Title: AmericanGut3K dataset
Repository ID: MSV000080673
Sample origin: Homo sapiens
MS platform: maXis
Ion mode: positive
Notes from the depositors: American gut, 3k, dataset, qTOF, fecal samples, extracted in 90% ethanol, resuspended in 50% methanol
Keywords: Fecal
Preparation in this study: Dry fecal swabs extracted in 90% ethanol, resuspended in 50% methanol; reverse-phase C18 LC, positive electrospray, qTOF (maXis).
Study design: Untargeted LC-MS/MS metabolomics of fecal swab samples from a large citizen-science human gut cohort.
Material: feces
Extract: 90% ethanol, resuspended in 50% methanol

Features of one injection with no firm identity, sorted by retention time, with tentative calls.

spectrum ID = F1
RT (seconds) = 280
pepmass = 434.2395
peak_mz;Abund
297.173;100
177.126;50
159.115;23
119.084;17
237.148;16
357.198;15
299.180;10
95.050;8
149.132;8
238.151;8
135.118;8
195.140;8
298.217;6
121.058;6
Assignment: Tentative composition C20H36NO9+. This scan alone may not settle the call. (p = 0.78).
Peaks:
297.173 C19H23NO2+•
237.148 C14H21O3+
149.132 C11H17+
119.084 C9H11+

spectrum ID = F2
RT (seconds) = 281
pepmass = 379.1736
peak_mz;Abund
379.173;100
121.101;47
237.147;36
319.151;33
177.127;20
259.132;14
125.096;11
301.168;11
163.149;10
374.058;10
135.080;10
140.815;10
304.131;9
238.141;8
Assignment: Ion C18H28NaO7+, likely [M+Na]+ of C18H28O7; structure open. Likely class: Carboxylic acids and derivatives. This scan alone may not settle the call. (p = 0.90).
Peaks:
379.173 C18H28NaO7+ (precursor)
319.151 C16H24NaO5+ (loss of C2H4O2)
259.132 C16H19O3+
237.147 C14H21O3+
177.127 C12H17O+
163.149 C12H19+
135.080 C9H11O+
125.096 C8H13O+
121.101 C9H13+

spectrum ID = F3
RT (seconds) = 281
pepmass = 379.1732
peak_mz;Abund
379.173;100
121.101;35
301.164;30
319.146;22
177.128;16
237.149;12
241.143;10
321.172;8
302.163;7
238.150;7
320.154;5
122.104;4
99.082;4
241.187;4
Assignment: Tentative composition C18H28NaO7+. This scan alone may not settle the call. (p = 0.77).
Peaks:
379.173 C18H28NaO7+ (precursor)
301.164 C15H25O6+ (loss of C3H3NaO)
241.143 C13H21O4+
237.149 C14H21O3+
121.101 C9H13+

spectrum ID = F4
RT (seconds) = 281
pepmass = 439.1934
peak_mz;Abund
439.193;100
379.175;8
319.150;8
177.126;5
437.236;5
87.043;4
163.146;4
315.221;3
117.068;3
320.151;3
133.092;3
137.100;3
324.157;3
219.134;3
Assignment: Tentative composition C20H32NaO9+.

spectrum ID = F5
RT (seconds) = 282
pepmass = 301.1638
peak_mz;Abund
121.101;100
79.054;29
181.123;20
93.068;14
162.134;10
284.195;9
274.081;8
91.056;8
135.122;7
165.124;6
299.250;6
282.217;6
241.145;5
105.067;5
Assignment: Tentative composition C15H25O6+. (p = 0.73).
Peaks:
181.123 C11H17O2+
121.101 C9H13+
79.054 C6H7+
Possible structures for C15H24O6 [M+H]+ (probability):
0.07 trimethyl 1,3,5-trimethylcyclohexane-1,3,5-tricarboxylate, COC(=O)C1(C)CC(C)(C(=O)OC)CC(C)(C(=O)OC)C1
0.04 trimethyl 1,1,3-trimethylhex-5-ene-1,3,5-tricarboxylate, C=C(CC(C)(CC(C)(C)C(=O)OC)C(=O)OC)C(=O)OC
0.89 something else

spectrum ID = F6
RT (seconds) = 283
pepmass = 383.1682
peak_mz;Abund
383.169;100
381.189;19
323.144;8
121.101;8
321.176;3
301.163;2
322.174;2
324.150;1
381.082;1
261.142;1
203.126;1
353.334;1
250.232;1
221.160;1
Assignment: Tentative composition C17H28NaO8+. This scan alone may not settle the call.

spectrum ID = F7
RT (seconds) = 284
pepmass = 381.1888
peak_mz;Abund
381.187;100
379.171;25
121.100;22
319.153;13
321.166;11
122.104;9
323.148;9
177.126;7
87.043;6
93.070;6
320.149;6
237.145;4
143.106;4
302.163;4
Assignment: Ion C18H30NaO7+, likely [M+Na]+ of C18H30O7; structure open.

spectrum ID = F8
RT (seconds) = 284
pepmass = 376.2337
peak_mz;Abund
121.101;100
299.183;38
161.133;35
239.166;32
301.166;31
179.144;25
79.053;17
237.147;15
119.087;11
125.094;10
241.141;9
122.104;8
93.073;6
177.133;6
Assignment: Ion formula C18H34NO7+; adduct and structure open. This scan alone may not settle the call. (p = 0.93).
Peaks:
299.183 C16H27O5+ (loss of C2H7NO2)
241.141 C13H21O4+
239.166 C17H21N+•
161.133 C12H17+
121.101 C9H13+

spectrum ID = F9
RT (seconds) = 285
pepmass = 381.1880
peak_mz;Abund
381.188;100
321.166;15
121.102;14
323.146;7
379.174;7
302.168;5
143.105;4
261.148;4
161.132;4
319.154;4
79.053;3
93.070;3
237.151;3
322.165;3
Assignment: Tentative composition C18H30NaO7+. (p = 0.59).
Peaks:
381.188 C18H30NaO7+ (precursor)
321.166 C16H26NaO5+ (loss of C2H4O2)
261.148 C16H21O3+
161.132 C12H17+
121.102 C9H13+
93.070 C7H9+
79.053 C6H7+

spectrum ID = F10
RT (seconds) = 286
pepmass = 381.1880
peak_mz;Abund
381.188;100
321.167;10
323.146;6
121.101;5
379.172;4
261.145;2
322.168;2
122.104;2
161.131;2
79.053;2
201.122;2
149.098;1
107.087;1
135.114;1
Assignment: Tentative composition C18H30NaO7+. (p = 0.87).
Peaks:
381.188 C18H30NaO7+ (precursor)
323.146 C15H24NaO6+ (loss of C3H6O)
321.167 C16H26NaO5+ (loss of C2H4O2)
261.145 C14H22NaO3+
121.101 C9H13+

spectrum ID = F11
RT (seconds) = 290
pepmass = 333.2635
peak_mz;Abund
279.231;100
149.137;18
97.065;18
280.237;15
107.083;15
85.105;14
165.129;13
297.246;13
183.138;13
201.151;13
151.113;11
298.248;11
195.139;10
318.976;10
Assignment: Ion C18H37O5+, likely [M+H]+ of C18H36O5; structure open. Likely class: Fatty Acyls. (p = 0.77).
Peaks:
279.231 C18H31O2+ (loss of 3 H2O)
183.138 C11H19O2+
97.065 C6H9O+

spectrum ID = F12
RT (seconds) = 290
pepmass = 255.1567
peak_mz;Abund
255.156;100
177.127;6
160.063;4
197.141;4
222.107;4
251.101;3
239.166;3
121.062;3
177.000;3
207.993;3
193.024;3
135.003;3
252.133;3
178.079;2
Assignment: Tentative composition C12H24NaO4+. This scan alone may not settle the call.

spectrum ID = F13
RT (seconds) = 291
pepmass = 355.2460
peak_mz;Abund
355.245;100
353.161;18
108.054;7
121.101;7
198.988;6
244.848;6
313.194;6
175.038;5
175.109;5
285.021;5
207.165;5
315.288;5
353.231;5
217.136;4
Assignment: Tentative composition C18H36NaO5+. This ion alone may not settle the call.

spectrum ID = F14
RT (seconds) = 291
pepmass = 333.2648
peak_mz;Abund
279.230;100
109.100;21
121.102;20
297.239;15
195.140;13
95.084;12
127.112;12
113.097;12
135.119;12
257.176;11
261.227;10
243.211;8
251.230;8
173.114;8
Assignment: Ion formula C18H37O5+; adduct and structure open. This scan alone may not settle the call. (p = 0.90).
Peaks:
279.230 C18H31O2+ (loss of 3 H2O)
243.211 C18H27+ (loss of H10O5)
127.112 C8H15O+
109.100 C8H13+
95.084 C7H11+
Possible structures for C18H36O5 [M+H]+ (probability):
0.11 Isophloionolic acid, O=C(O)CCCCCCCC(O)C(O)CCCCCCCCO
0.04 9,10,12-trihydroxyoctadecanoic acid, CCCCCCC(O)CC(O)C(O)CCCCCCCC(=O)O
0.03 9,10,13-trihydroxystearic acid, CCCCCC(O)CCC(O)C(O)CCCCCCCC(=O)O
0.82 something else

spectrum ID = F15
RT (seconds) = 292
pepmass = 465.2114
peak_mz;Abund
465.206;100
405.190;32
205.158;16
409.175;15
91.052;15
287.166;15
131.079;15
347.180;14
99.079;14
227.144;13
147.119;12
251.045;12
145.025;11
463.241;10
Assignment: Tentative composition C22H34NaO9+. This scan alone may not settle the call.

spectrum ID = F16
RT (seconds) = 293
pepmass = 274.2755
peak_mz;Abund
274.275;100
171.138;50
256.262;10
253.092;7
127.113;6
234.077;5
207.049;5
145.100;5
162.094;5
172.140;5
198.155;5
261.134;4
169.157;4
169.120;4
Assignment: Tentative composition C16H36NO2+. This scan alone may not settle the call.

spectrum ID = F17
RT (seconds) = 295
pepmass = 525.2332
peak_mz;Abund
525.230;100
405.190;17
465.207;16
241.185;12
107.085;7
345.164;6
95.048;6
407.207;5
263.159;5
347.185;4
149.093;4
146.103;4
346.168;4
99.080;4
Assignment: Tentative composition C24H38NaO11+. This scan alone may not settle the call.

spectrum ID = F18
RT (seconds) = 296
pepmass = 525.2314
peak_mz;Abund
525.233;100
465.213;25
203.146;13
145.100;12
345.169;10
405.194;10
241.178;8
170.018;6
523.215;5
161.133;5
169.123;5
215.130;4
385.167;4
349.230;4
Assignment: Tentative composition C24H38NaO11+. This scan alone may not settle the call.

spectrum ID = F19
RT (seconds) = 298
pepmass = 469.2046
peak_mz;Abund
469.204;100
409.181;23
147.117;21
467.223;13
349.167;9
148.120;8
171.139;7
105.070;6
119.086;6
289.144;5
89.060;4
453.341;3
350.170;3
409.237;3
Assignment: Tentative composition C21H34NaO10+.

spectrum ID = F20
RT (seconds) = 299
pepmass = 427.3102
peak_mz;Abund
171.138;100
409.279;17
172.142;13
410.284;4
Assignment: Formula candidates: C22H43N4O2S+, score 0.26.

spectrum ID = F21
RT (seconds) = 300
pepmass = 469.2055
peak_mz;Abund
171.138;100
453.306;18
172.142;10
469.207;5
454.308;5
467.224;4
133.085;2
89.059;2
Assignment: Tentative composition C21H34NaO10+. This scan alone may not settle the call. (p = 0.68).
Peaks:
469.207 C21H34NaO10+ (precursor)
171.138 C10H19O2+

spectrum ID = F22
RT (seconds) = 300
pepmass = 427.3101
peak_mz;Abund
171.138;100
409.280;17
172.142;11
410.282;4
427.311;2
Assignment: Small ions: 171.138 C10H19O2+. Formula candidates: C22H43N4O2S+, score 0.30.

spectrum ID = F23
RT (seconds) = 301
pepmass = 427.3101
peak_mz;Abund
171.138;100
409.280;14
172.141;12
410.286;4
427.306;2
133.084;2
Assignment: Small ions: 171.138 C10H19O2+. Formula candidates: C22H43N4O2S+, score 0.22.

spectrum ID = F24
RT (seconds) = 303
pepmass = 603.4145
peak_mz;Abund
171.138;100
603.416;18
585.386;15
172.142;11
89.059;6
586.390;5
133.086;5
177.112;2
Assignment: Small ions: 171.138 C10H19O2+, 89.059 C4H9O2+.

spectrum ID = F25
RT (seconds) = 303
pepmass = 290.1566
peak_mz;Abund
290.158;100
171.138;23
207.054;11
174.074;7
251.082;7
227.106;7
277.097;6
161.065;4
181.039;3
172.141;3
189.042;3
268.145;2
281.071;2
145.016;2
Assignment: Not annotated.

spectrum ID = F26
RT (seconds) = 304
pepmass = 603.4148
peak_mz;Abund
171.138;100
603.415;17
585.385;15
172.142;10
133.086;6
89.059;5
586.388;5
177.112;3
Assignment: Small ions: 171.138 C10H19O2+, 89.059 C4H9O2+.

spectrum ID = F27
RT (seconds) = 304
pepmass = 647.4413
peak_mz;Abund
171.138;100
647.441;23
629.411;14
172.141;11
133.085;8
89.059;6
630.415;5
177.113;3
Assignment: Small ions: 89.059 C4H9O2+. Formula candidates: C40H59N2O5+, score 0.39.

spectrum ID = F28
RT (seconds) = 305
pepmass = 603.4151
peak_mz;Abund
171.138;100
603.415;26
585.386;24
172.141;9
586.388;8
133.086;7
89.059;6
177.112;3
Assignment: Small ions: 171.138 C10H19O2+, 89.059 C4H9O2+.

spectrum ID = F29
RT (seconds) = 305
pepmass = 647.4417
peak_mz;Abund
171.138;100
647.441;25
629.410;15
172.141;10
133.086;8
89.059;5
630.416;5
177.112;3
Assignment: Small ions: 171.138 C10H19O2+, 89.059 C4H9O2+. Formula candidates: C40H59N2O5+, score 0.51.
